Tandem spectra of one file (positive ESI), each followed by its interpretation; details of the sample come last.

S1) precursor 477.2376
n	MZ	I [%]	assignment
1	229.1544	100	C11H21N2O3+
2	144.0811	42	C10H10N+
3	151.0630	40
4	150.0549	37	C8H8NO2+
5	157.0968	31	C7H13N2O2+
6	214.0532	26	C9H12NO3S+
7	217.0977	24	C12H13N2O2+
8	168.0656	22	C8H10NO3+
9	249.0901	16
10	230.1574	14
C20H37N4O7S+; most likely C20H36N4O7S as [M+H]+. No structure assigned. Likely class: Polypeptides. This scan alone may not settle the call. Retention 113 s.
Candidates for C20H36N4O7S [M+H]+, with the chance of each: CCC(C)C(NC(=O)C1CCCN1C(=O)C(CCS(C)=O)NC(=O)C(N)C(C)O)C(=O)O (in silico) (0.07); CC(C)CC(NC(=O)C1CCCN1C(=O)C(CCS(C)=O)NC(=O)C(N)C(C)O)C(=O)O (in silico) (0.03); not listed (0.90)

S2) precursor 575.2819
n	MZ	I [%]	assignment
1	428.2131	100
2	331.1610	53
3	217.1331	53	C13H17N2O+
4	120.0806	39	C8H10N+
5	245.1279	38	C14H17N2O2+
6	226.1185	26	C10H16N3O3+
7	429.2165	25
8	229.1535	21	C11H21N2O3+
9	126.0560	21	C6H8NO2+
10	575.2795	20	C27H39N6O8+ (precursor)
[M+H]+ of C27H38N6O8; probably NC(=O)CCC(NC(=O)C1CCCN1C(=O)C1CCCN1C(=O)C(N)Cc1ccccc1)C(=O)NC(CO)C(=O)O or a near isomer. Likely class: Polypeptides. Retention 117 s.
Candidates for C27H38N6O8 [M+H]+, with the chance of each: NC(=O)CCC(NC(=O)C1CCCN1C(=O)C1CCCN1C(=O)C(N)Cc1ccccc1)C(=O)NC(CO)C(=O)O (0.74); not listed (0.26)

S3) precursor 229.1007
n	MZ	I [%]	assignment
1	125.0714	100	C6H9N2O+ (loss of C4H8OS)
2	181.0960	56	C9H13N2O2+ (loss of CH4S)
3	153.1040	16	C8H13N2O+ (loss of C2H4OS)
4	182.1011	13
5	124.0871	11
6	153.0674	9	C7H9N2O2+ (loss of C3H8S)
7	84.0444	9	C4H6NO+ (loss of C6H11NOS)
8	84.0805	9	C5H10N+ (loss of C5H7NO2S)
9	141.1151	5
10	116.0735	4
C10H17N2O2S+; most likely C10H16N2O2S as [M+H]+. No structure assigned. This scan alone may not settle the call. Retention 118 s.
Candidates for C10H16N2O2S [M+H]+, with the chance of each: cyclo(methionylpropyl), CSCCC1NC(=O)C2CCCN2C1=O (0.37); not listed (0.63)

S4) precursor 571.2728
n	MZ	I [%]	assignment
1	187.1077	100	C8H15N2O3+
2	230.1136	52	C9H16N3O4+
3	268.0929	51	C11H14N3O5+
4	286.1041	28	C11H16N3O6+
5	215.1379	24	C10H19N2O3+
6	185.0565	20
7	258.1077	20
8	428.2113	19
9	240.0979	17	C10H14N3O4+
10	367.1597	15
Tentative composition C24H39N6O10+. Another ion of the same compound would help confirm this. Retention 120 s.

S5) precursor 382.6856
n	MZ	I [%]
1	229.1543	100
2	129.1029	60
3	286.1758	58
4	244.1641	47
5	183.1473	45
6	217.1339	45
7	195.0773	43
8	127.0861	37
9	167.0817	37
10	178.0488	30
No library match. Formula: undetermined. Retention 122 s.

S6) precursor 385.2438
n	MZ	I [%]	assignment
1	129.1024	100	C6H13N2O+
2	183.1492	43	C10H19N2O+
3	229.1548	42	C11H21N2O3+ (loss of C7H12N2O2)
4	171.1122	41	C8H15N2O2+
5	127.0876	32	C6H11N2O+
6	286.1748	30	C13H24N3O4+ (loss of C5H9NO)
7	270.1815	29	C13H24N3O3+ (loss of C5H9NO2)
8	244.1659	28	C11H22N3O3+ (loss of C7H11NO2)
9	155.0812	24	C7H11N2O2+
10	116.0708	21	C5H10NO2+
C18H33N4O5+; most likely C18H32N4O5 as [M+H]+. No structure assigned. Retention 126 s.

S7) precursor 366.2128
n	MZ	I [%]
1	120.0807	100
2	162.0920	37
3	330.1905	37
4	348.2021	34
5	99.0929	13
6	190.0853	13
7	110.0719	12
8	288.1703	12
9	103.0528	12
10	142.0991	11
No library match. Formula candidates: C17H28N5O4+ (97% of fragment height). Mass differences fit H2O to 348.2021, 2 H2O to 330.1905. Small ions: 99.0929 C5H11N2+. Retention 127 s.

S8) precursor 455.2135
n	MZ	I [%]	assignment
1	215.1387	100	C10H19N2O3+
2	245.1144	41	C10H17N2O5+
3	181.1340	29	C10H17N2O+
4	181.0964	28	C9H13N2O2+
5	153.1387	20	C9H17N2+
6	209.0932	20	C10H13N2O3+
7	229.1550	19	C11H21N2O3+
8	84.0441	18	C4H6NO+
9	183.1115	17	C9H15N2O2+
10	183.1499	17	C10H19N2O+
C20H31N4O8+; most likely C20H30N4O8 as [M+H]+. No structure assigned. Retention 128 s.

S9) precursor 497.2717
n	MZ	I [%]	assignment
1	230.1136	100	C9H16N3O4+
2	155.0814	44	C7H11N2O2+
3	127.0862	26	C6H11N2O+
4	213.0871	19
5	231.1159	9
6	133.0600	6	C4H9N2O3+
7	240.1706	4
8	116.0705	3
9	156.0830	3
10	268.1631	3
[M+H]+ of C22H36N6O7; a weak lead is CCC(C)C(NC(=O)C1CCCN1C(=O)CN)C(=O)N1CCCC1C(=O)NC(CC(N)=O)C(=O)O or something close to it. Likely class: Polypeptides. Retention 130 s.
Candidates for C22H36N6O7 [M+H]+, with the chance of each: CCC(C)C(NC(=O)C1CCCN1C(=O)CN)C(=O)N1CCCC1C(=O)NC(CC(N)=O)C(=O)O (0.30); CC(C)CC(NC(=O)C1CCCN1C(=O)CN)C(=O)N1CCCC1C(=O)NC(CC(N)=O)C(=O)O (in silico) (0.10); not listed (0.60)

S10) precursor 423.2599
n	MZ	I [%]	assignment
1	213.1234	100	C10H17N2O3+
2	183.1488	28	C10H19N2O+
3	185.1283	26	C9H17N2O2+
4	116.0702	24	C5H10NO2+
5	217.1173	24	C9H17N2O4+
6	211.1429	15	C11H19N2O2+
7	214.1282	12
8	120.0798	10	C8H10N+
9	314.1699	9	C14H24N3O5+ (loss of C7H11N)
10	141.1037	8	C7H13N2O+
C21H35N4O5+; most likely C21H34N4O5 as [M+H]+. No structure assigned. Likely class: Polypeptides. This scan alone may not settle the call. Retention 132 s.
Candidates for C21H34N4O5 [M+H]+, with the chance of each: CCC(C)C(NC(=O)C1CCCN1)C(=O)N1CCCC1C(=O)N1CCCC1C(=O)O (in silico) (0.07); CC(C)CC(NC(=O)C1CCCN1)C(=O)N1CCCC1C(=O)N1CCCC1C(=O)O (in silico) (0.04); not listed (0.89)

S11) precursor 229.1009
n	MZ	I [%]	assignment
1	125.0707	100	C6H9N2O+ (loss of C4H8OS)
2	181.0975	86	C9H13N2O2+ (loss of CH4S)
3	153.1021	32	C8H13N2O+ (loss of C2H4OS)
4	158.0986	15	C8H16NS+ (loss of C2HNO2)
5	182.0983	13
6	126.0750	12
7	143.0738	8
8	168.0827	8	C9H14NS+ (loss of CH3NO2)
9	98.0594	7	C5H8NO+ (loss of C5H9NOS)
10	183.0552	7
[M+H]+ of C10H16N2O2S; a weak lead is cyclo(methionylpropyl), CSCCC1NC(=O)C2CCCN2C1=O or something close to it. Retention 133 s.
Candidates for C10H16N2O2S [M+H]+, with the chance of each: cyclo(methionylpropyl), CSCCC1NC(=O)C2CCCN2C1=O (0.56); not listed (0.44)

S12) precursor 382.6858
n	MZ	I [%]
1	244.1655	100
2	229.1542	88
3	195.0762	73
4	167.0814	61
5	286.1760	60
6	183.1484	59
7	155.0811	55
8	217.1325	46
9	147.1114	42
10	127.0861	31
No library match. Formula: undetermined. Small ions: 147.1114 C6H15N2O2+. Retention 133 s.

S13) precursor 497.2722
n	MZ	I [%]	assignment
1	230.1136	100	C9H16N3O4+
2	155.0818	36	C7H11N2O2+
3	127.0866	26	C6H11N2O+
4	213.0870	15
5	231.1163	8
6	133.0609	6	C4H9N2O3+
7	240.1705	4
8	250.1552	3
9	156.0835	3
10	268.1644	2
[M+H]+ of C22H36N6O7; a weak lead is CCC(C)C(NC(=O)C1CCCN1C(=O)CN)C(=O)N1CCCC1C(=O)NC(CC(N)=O)C(=O)O or something close to it. Likely class: Polypeptides. Retention 134 s.
Candidates for C22H36N6O7 [M+H]+, with the chance of each: CCC(C)C(NC(=O)C1CCCN1C(=O)CN)C(=O)N1CCCC1C(=O)NC(CC(N)=O)C(=O)O (0.30); CC(C)CC(NC(=O)C1CCCN1C(=O)CN)C(=O)N1CCCC1C(=O)NC(CC(N)=O)C(=O)O (in silico) (0.10); not listed (0.60)

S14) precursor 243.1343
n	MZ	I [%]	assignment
1	84.0449	100	C4H6NO+ (loss of C7H13NO3)
2	197.1274	88	C10H17N2O2+ (loss of CH2O2)
3	86.0967	66	C5H12N+ (loss of C6H7NO4)
4	129.0664	48	C5H9N2O2+ (loss of C6H10O2)
5	152.1066	36	C9H14NO+ (loss of C2H5NO3)
6	120.0807	30	C8H10N+ (loss of C3H9NO4)
7	85.0461	25
8	169.1326	22	C9H17N2O+ (loss of C2H2O3)
9	198.1296	17
10	158.0942	15
C11H19N2O4+; most likely C11H18N2O4 as [M+H]+. No structure assigned. Likely class: Carboxylic acids and derivatives. Retention 135 s.
Candidates for C11H18N2O4 [M+H]+, with the chance of each: Pyroglutamylleucine, CC(C)CC(NC(=O)C1CCC(=O)N1)C(=O)O (0.10); CC(C)CC1NC(=O)C(CCC(=O)O)NC1=O (0.07); CC(C)CC1NC(=O)CNC(=O)C(C)OC1=O (in silico) (0.05); not listed (0.78)

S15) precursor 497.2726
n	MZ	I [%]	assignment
1	230.1138	100	C9H16N3O4+
2	155.0817	49	C7H11N2O2+
3	127.0869	29	C6H11N2O+
4	213.0869	14
5	231.1163	10
6	133.0607	6	C4H9N2O3+
7	250.1550	4
8	240.1711	3
9	156.0847	3
10	128.0898	2
[M+H]+ of C22H36N6O7; a weak lead is CCC(C)C(NC(=O)C1CCCN1C(=O)CN)C(=O)N1CCCC1C(=O)NC(CC(N)=O)C(=O)O or something close to it. Likely class: Polypeptides. Retention 136 s.
Candidates for C22H36N6O7 [M+H]+, with the chance of each: CCC(C)C(NC(=O)C1CCCN1C(=O)CN)C(=O)N1CCCC1C(=O)NC(CC(N)=O)C(=O)O (0.30); CC(C)CC(NC(=O)C1CCCN1C(=O)CN)C(=O)N1CCCC1C(=O)NC(CC(N)=O)C(=O)O (in silico) (0.10); not listed (0.60)

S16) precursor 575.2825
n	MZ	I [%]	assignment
1	428.2128	100
2	217.1332	73	C13H17N2O+
3	331.1610	68
4	245.1288	57	C14H17N2O2+
5	226.1184	36	C10H16N3O3+
6	120.0812	36	C8H10N+
7	229.1551	26	C11H21N2O3+
8	575.2799	25	C27H39N6O8+ (precursor)
9	216.0983	21	C8H14N3O4+
10	429.2157	20
[M+H]+ of C27H38N6O8; probably NC(=O)CCC(NC(=O)C1CCCN1C(=O)C1CCCN1C(=O)C(N)Cc1ccccc1)C(=O)NC(CO)C(=O)O or a near isomer. Likely class: Polypeptides. Retention 136 s.
Candidates for C27H38N6O8 [M+H]+, with the chance of each: NC(=O)CCC(NC(=O)C1CCCN1C(=O)C1CCCN1C(=O)C(N)Cc1ccccc1)C(=O)NC(CO)C(=O)O (0.75); not listed (0.25)

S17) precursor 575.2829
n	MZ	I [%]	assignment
1	428.2143	100
2	217.1334	75	C13H17N2O+
3	331.1615	61
4	245.1283	49	C14H17N2O2+
5	226.1185	42	C10H16N3O3+
6	120.0809	42	C8H10N+
7	575.2805	30	C27H39N6O8+ (precursor)
8	429.2154	25
9	229.1547	25	C11H21N2O3+
10	218.1365	17
[M+H]+ of C27H38N6O8; probably NC(=O)CCC(NC(=O)C1CCCN1C(=O)C1CCCN1C(=O)C(N)Cc1ccccc1)C(=O)NC(CO)C(=O)O or a near isomer. Likely class: Polypeptides. Retention 138 s.
Candidates for C27H38N6O8 [M+H]+, with the chance of each: NC(=O)CCC(NC(=O)C1CCCN1C(=O)C1CCCN1C(=O)C(N)Cc1ccccc1)C(=O)NC(CO)C(=O)O (0.75); not listed (0.25)

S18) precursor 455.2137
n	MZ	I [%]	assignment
1	215.1393	100	C10H19N2O3+
2	181.0981	16	C9H13N2O2+
3	216.1424	11
4	245.1125	9	C10H17N2O5+
5	169.1335	8	C9H17N2O+
6	167.0817	8	C8H11N2O2+
7	153.1376	8	C9H17N2+
8	213.0857	8	C9H13N2O4+
9	209.1286	8	C11H17N2O2+
10	183.1485	7	C10H19N2O+
C20H31N4O8+; most likely C20H30N4O8 as [M+H]+. No structure assigned. Retention 140 s.
Candidates for C20H30N4O8 [M+H]+, with the chance of each: CC(C)C(NC(=O)C1CCCN1C(=O)C(CCC(=O)O)NC(=O)C1CCC(=O)N1)C(=O)O (in silico) (0.16); not listed (0.84)

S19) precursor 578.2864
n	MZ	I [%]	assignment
1	229.1552	100	C11H21N2O3+
2	376.1902	25
3	185.0925	25	C8H13N2O3+
4	428.2137	24
5	350.1375	20
6	312.1918	20
7	332.1276	19
8	331.1613	19
9	217.1330	18	C13H17N2O+
10	259.0752	17
C24H44N5O9S+; most likely C24H43N5O9S as [M+H]+. No structure assigned. Retention 143 s.

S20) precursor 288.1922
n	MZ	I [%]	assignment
1	118.0858	100	C5H12NO2+ (loss of C8H14N2O2)
2	86.0974	92	C5H12N+
3	129.1029	66	C6H13N2O+ (loss of C7H13NO3)
4	120.0810	64	C8H10N+ (loss of C5H16N2O4)
5	175.1094	48	C7H15N2O3+ (loss of C6H11NO)
6	130.0645	46	C9H8N+ (loss of C4H18N2O4)
7	215.1371	33	C10H19N2O3+ (loss of C3H7NO)
8	217.1331	30	C13H17N2O+ (loss of H9NO3)
9	110.0720	28	C5H8N3+ (loss of C8H18O4)
10	103.0545	24	C8H7+ (loss of C5H19N3O4)
C13H26N3O4+; most likely C13H25N3O4 as [M+H]+. No structure assigned. This scan alone may not settle the call. Retention 143 s.
Candidates for C13H25N3O4 [M+H]+, with the chance of each: Ile-Gly-Val, CCC(C)C(N)C(=O)NCC(=O)NC(C(=O)O)C(C)C (0.11); not listed (0.89)

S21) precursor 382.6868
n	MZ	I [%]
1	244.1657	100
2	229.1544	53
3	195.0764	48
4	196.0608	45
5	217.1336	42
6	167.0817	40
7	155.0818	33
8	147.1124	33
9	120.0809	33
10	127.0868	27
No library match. Formula: undetermined. Retention 144 s.

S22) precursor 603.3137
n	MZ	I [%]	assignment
1	244.1296	100	C10H18N3O4+
2	197.1279	22	C10H17N2O2+
3	603.3152	19	C29H43N6O8+ (precursor)
4	147.0770	15	C5H11N2O3+
5	169.1338	13	C9H17N2O+
6	245.1318	12
7	233.1284	10	C13H17N2O2+
8	407.1922	10
9	136.0757	9	C8H10NO+
10	261.1236	9	C14H17N2O3+
[M+H]+ of C29H42N6O8; probably CC(C)C(N)C(=O)N1CCCC1C(=O)NC(Cc1ccc(O)cc1)C(=O)N1CCCC1C(=O)NC(CCC(N)=O)C(=O)O or a near isomer. Likely class: Polypeptides. Retention 148 s.
Candidates for C29H42N6O8 [M+H]+, with the chance of each: CC(C)C(N)C(=O)N1CCCC1C(=O)NC(Cc1ccc(O)cc1)C(=O)N1CCCC1C(=O)NC(CCC(N)=O)C(=O)O (0.76); not listed (0.24)

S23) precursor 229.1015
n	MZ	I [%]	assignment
1	181.0977	100	C9H13N2O2+ (loss of CH4S)
2	125.0714	44	C6H9N2O+ (loss of C4H8OS)
3	182.0997	10
4	153.1024	10	C8H13N2O+ (loss of C2H4OS)
5	126.0743	2
[M+H]+ of C10H16N2O2S; a weak lead is cyclo(methionylpropyl), CSCCC1NC(=O)C2CCCN2C1=O or something close to it. Retention 149 s.
Candidates for C10H16N2O2S [M+H]+, with the chance of each: cyclo(methionylpropyl), CSCCC1NC(=O)C2CCCN2C1=O (0.60); not listed (0.40)

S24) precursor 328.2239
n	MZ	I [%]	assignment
1	229.1555	100	C11H21N2O3+ (loss of C5H9NO)
2	183.1493	33	C10H19N2O+ (loss of C6H11NO3)
3	116.0708	31	C5H10NO2+
4	230.1583	13
5	86.0973	12	C5H12N+
6	110.0715	11	C5H8N3+
7	215.1387	9	C10H19N2O3+ (loss of C6H11NO)
8	185.1647	8	C10H21N2O+ (loss of C6H9NO3)
9	184.1519	7
10	197.1281	5	C10H17N2O2+ (loss of C6H13NO2)
[M+H]+ of C16H29N3O4; a weak lead is Diprotin B, CC(C)CC(NC(=O)C1CCCN1C(=O)C(N)C(C)C)C(=O)O or something close to it. Retention 152 s.
Candidates for C16H29N3O4 [M+H]+, with the chance of each: Diprotin B, CC(C)CC(NC(=O)C1CCCN1C(=O)C(N)C(C)C)C(=O)O (0.26); CCC(C)C(NC(=O)C1CCCN1C(=O)C(N)C(C)C)C(=O)O (0.14); not listed (0.60)

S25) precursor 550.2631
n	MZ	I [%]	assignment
1	322.1142	100
2	235.0836	61
3	110.0727	54
4	304.1037	51
5	435.1989	35
6	407.2038	27
7	227.1146	23
8	294.1182	21
9	532.2523	20	C24H34N7O7+ (loss of H2O)
10	417.1887	20
C24H36N7O8+; most likely C24H35N7O8 as [M+H]+. No structure assigned. This scan alone may not settle the call. Retention 154 s.

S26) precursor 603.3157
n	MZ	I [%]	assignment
1	244.1306	100
2	603.3150	19	C29H43N6O8+ (precursor)
3	197.1291	17	C10H17N2O2+
4	147.0775	12	C5H11N2O3+
5	169.1344	12	C9H17N2O+
6	245.1331	9
7	407.1935	8
8	136.0765	7	C8H10NO+
9	233.1290	6	C13H17N2O2+
10	227.1037	5
[M+H]+ of C29H42N6O8; probably CC(C)C(N)C(=O)N1CCCC1C(=O)NC(Cc1ccc(O)cc1)C(=O)N1CCCC1C(=O)NC(CCC(N)=O)C(=O)O or a near isomer. Likely class: Polypeptides. Retention 154 s.
Candidates for C29H42N6O8 [M+H]+, with the chance of each: CC(C)C(N)C(=O)N1CCCC1C(=O)NC(Cc1ccc(O)cc1)C(=O)N1CCCC1C(=O)NC(CCC(N)=O)C(=O)O (0.78); not listed (0.22)

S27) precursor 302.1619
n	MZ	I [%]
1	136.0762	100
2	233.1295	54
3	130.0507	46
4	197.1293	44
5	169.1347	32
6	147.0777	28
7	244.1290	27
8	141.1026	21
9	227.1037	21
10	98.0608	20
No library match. Formula: undetermined. Retention 155 s.

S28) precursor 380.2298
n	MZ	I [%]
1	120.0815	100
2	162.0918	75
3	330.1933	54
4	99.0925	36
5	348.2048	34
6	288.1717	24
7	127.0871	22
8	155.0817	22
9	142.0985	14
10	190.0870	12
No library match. Formula: undetermined. Mass differences fit CH4O to 348.2048. Small ions: 99.0925 C5H11N2+. Retention 155 s.

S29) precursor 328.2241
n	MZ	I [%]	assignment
1	229.1555	100	C11H21N2O3+ (loss of C5H9NO)
2	215.1383	25	C10H19N2O3+ (loss of C6H11NO)
3	183.1498	13	C10H19N2O+ (loss of C6H11NO3)
4	116.0706	13	C5H10NO2+
5	230.1581	11
6	86.0981	8	C5H12N+
7	208.1075	7
8	169.1337	6	C9H17N2O+ (loss of C7H13NO3)
9	322.1782	6
10	129.1022	6	C6H13N2O+ (loss of C10H17NO3)
[M+H]+ of C16H29N3O4; a weak lead is CCC(C)C(NC(=O)C1CCCN1C(=O)C(N)C(C)C)C(=O)O or something close to it. Retention 156 s.
Candidates for C16H29N3O4 [M+H]+, with the chance of each: CCC(C)C(NC(=O)C1CCCN1C(=O)C(N)C(C)C)C(=O)O (0.15); Diprotin B, CC(C)CC(NC(=O)C1CCCN1C(=O)C(N)C(C)C)C(=O)O (0.15); not listed (0.70)

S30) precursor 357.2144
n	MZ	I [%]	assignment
1	226.1194	100	C10H16N3O3+ (loss of C6H13NO2)
2	129.1027	96	C6H13N2O+
3	115.0873	50	C5H11N2O+
4	120.0808	36	C8H10N+
5	198.1245	35	C9H16N3O2+ (loss of C7H13NO3)
6	217.1337	31	C13H17N2O+ (loss of C3H12N2O4)
7	181.1338	30	C10H17N2O+ (loss of C6H12N2O4)
8	84.0815	28	C5H10N+
9	183.1502	28	C10H19N2O+ (loss of C6H10N2O4)
10	148.0603	27	C5H10NO4+
C16H29N4O5+; most likely C16H28N4O5 as [M+H]+. No structure assigned. Retention 158 s.
Candidates for C16H28N4O5 [M+H]+, with the chance of each: Pro-Gln-Ile, CCC(C)C(NC(=O)C(CCC(N)=O)NC(=O)C1CCCN1)C(=O)O (0.16); not listed (0.84)

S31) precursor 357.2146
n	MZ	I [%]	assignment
1	129.1026	100	C6H13N2O+
2	226.1194	85	C10H16N3O3+ (loss of C6H13NO2)
3	115.0874	51	C5H11N2O+
4	84.0816	32	C5H10N+
5	84.0457	31	C4H6NO+
6	198.1241	30	C9H16N3O2+ (loss of C7H13NO3)
7	148.0609	28	C5H10NO4+
8	130.0501	25	C5H8NO3+
9	120.0804	24	C8H10N+
10	183.1500	23	C10H19N2O+ (loss of C6H10N2O4)
C16H29N4O5+; most likely C16H28N4O5 as [M+H]+. No structure assigned. Retention 159 s.
Candidates for C16H28N4O5 [M+H]+, with the chance of each: Pro-Gln-Ile, CCC(C)C(NC(=O)C(CCC(N)=O)NC(=O)C1CCCN1)C(=O)O (0.16); not listed (0.84)

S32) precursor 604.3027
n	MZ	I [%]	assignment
1	261.1256	100
2	326.1734	92
3	489.2384	85	C24H33N4O7+ (loss of C5H9NO2)
4	227.1046	81
5	233.1307	73
6	169.1351	70	C9H17N2O+
7	197.1302	66	C10H17N2O2+
8	136.0769	60	C8H10NO+
9	604.3018	54	C29H42N5O9+ (precursor)
10	360.1943	47
[M+H]+ of C29H41N5O9; probably beta-casochemotide-1, CC(C)C(NC(=O)C1CCCN1C(=O)C(N)Cc1ccc(O)cc1)C(=O)NC(CCC(=O)O)C(=O)N1CCCC1C(=O)O or a near isomer. Likely class: Polypeptides. Retention 168 s.
Candidates for C29H41N5O9 [M+H]+, with the chance of each: beta-casochemotide-1, CC(C)C(NC(=O)C1CCCN1C(=O)C(N)Cc1ccc(O)cc1)C(=O)NC(CCC(=O)O)C(=O)N1CCCC1C(=O)O (0.74); not listed (0.26)

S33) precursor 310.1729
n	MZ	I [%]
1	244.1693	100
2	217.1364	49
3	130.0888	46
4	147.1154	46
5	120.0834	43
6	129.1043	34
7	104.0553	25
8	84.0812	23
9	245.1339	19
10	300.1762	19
Tentative composition C13H25N3NaO4+. Another ion of the same compound would help confirm this. Retention 175 s.

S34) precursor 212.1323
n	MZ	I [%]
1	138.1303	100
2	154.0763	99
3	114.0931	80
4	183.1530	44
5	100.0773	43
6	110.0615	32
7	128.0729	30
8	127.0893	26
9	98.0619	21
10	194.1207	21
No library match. Formula: undetermined. Mass differences fit H2O to 194.1207, C2H2O3 to 138.1303. Small ions: 114.0931 C6H12NO+, 98.0619 C5H8NO+. Retention 176 s.

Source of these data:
Source given for the study: environmental samples
Mass spectrometer: maXis
Study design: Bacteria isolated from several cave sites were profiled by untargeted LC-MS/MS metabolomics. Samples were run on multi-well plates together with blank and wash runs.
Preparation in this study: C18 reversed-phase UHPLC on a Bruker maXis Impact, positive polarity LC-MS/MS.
Material: bacterial isolate
Setting: cave
Title: Cave Bacteria Metabolic Profiling
